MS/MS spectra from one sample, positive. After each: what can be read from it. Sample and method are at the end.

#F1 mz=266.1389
266.1383,42 precursor;
256.1118,4;
222.9208,5;
217.1616,4;
189.0596,4;
181.0667,6;
180.0660,100 C9H10NO3+ (C5H10O lost);
180.0103,6;
178.9877,8;
163.1034,4;
148.0712,4;
144.0821,31;
143.0730,4;
121.0284,14 C7H5O2+ (C7H15NO2 lost);
117.0673,4;
105.0302,5;
104.0349,8 C3H6NO3+ (C11H14O lost);
86.0250,32
Identity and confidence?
Tentative composition C14H20NO4+. Another ion of the same compound would help confirm this. Elutes at 4.7 min.

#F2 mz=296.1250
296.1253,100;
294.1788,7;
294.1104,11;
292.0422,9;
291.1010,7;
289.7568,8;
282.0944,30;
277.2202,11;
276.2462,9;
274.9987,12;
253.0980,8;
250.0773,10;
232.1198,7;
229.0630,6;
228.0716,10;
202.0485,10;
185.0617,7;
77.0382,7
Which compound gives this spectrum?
Tentative composition C16H19NNaO3+. Another ion of the same compound would help confirm this. Elutes at 4.8 min.

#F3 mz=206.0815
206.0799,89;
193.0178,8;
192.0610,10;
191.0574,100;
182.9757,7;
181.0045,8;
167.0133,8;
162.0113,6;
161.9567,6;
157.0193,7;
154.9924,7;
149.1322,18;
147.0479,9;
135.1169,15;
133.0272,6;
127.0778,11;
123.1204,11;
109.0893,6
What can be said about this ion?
Ranked ion formulas (unconfirmed): C11H12NO3+ (score 0.12, explains 20%). Elutes at 4.8 min.

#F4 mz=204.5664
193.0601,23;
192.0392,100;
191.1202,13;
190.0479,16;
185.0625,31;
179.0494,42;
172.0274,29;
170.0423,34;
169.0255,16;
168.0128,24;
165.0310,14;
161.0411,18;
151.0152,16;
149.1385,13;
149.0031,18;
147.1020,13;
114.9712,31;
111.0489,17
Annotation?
Unknown. Elutes at 5.4 min.

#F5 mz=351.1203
351.1202,100 precursor;
349.1416,16;
349.0544,6;
331.0485,8;
325.9090,4;
324.8846,4;
295.0573,46 C15H12NaO5+ (C4H8 lost);
293.8817,5;
280.1464,4;
275.1730,4;
252.8988,3;
244.0802,4;
232.0448,4;
223.0612,4 C11H11O5+ (C8H9Na lost);
215.0997,4;
212.0793,5;
207.9657,5;
205.0933,4
Identity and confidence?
Tentative composition C19H20NaO5+. Another ion of the same compound would help confirm this. Elutes at 5.6 min.

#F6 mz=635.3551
635.3542,100 precursor;
607.3621,27 C33H47N6O5+ (CO lost);
603.5260,14;
494.2772,9 C27H36N5O4+ (C7H11NO2 lost);
477.2416,9;
460.2948,9;
409.1882,14 C22H25N4O4+;
375.2039,18 C19H27N4O4+;
364.1685,13 C23H24O4+•;
347.2058,12;
318.1847,12;
262.1200,13;
245.1669,11;
233.1686,18;
205.0952,25;
177.1001,12;
120.0801,30 C8H10N+;
86.0994,13
What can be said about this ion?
Tentative composition C34H47N6O6+. Elutes at 5.7 min.
Possible structures for C34H46N6O6 [M+H]+ (probability): CC(C)CC1NC(=O)CNC(=O)C(CC(C)C)NC(=O)C(Cc2ccccc2)NC(=O)CNC(=O)C(Cc2ccccc2)NC1=O, p=9% | CC(C)CC(C=O)NC(=O)C(Cc1ccccc1)NC(=O)C=NC(=O)C(Cc1ccccc1)NC(=O)C(CC(C)C)NC(=O)CN, p=7% | CCC(C)C1NC(=O)CNC(=O)C(Cc2ccccc2)NC(=O)CNC(=O)C(C(C)CC)NC(=O)C(Cc2ccccc2)NC1=O (in silico), p=5% | other, p=79%

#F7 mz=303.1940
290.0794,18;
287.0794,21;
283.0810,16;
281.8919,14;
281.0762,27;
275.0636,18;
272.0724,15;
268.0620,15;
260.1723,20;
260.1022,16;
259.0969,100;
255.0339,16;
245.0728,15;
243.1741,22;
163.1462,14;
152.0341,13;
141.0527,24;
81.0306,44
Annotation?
Tentative composition C17H28NaO3+. This scan alone may not settle the call. Much of the strong signal is not assigned to this ion. Elutes at 6.2 min.

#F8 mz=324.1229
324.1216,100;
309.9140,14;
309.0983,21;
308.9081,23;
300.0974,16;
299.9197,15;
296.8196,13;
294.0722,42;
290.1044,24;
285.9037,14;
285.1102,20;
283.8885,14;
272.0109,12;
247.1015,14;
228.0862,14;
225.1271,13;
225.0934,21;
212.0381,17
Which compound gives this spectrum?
The ion is C19H18NO4+. This scan alone may not settle the call. Much of the strong signal is not assigned to this ion. Elutes at 7.2 min.

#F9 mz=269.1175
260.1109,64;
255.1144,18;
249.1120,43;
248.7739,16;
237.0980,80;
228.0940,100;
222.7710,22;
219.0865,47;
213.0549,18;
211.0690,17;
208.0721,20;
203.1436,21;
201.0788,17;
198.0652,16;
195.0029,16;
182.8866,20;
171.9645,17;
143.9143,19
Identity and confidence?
Mass differences fit HF to 249.1120, C4H8 to 213.0549. Elutes at 8.9 min.

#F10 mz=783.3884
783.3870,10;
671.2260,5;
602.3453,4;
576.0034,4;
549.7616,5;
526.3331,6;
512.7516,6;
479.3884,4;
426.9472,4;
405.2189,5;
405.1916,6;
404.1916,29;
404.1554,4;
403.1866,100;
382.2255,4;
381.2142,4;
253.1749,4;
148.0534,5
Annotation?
Tentative composition C48H56NaO8+. Another ion of the same compound would help confirm this. Elutes at 8.9 min.

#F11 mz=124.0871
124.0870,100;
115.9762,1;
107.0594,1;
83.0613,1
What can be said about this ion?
The ion is C6H10N3+. Elutes at 12.4 min.

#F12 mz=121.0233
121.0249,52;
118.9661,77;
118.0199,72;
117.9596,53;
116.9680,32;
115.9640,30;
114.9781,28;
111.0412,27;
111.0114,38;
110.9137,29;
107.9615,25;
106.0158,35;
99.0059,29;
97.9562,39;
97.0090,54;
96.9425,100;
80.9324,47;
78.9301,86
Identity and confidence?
Reads as inorganic or metal-containing ion. Elutes at 14.7 min.

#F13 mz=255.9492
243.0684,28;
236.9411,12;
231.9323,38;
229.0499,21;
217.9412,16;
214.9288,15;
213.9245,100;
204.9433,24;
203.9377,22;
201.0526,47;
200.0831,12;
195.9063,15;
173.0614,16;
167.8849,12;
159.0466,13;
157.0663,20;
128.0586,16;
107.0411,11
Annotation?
No annotation. Elutes at 15.0 min.

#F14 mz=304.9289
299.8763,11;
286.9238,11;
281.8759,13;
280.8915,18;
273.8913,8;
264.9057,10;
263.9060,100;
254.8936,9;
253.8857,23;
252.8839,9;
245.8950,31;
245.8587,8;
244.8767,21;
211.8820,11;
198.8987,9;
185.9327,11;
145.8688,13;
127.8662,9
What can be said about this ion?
Reads as inorganic or metal-containing ion. Elutes at 15.0 min.

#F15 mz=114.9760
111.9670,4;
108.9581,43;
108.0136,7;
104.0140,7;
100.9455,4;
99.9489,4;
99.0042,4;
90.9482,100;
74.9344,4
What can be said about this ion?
Reads as inorganic or metal-containing ion. Elutes at 15.0 min.

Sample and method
Organism or sample type: Citrus sinensis
MS platform: maXis 4G
Preparation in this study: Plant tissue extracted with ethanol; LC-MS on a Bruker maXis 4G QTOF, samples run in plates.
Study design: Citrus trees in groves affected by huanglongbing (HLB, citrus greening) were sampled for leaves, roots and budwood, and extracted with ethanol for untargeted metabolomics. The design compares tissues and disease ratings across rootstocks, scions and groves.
Hlb disease rating: 5
Material: Leaf
Strain: Valencia
Genotype: rootstock: Swingle
Study: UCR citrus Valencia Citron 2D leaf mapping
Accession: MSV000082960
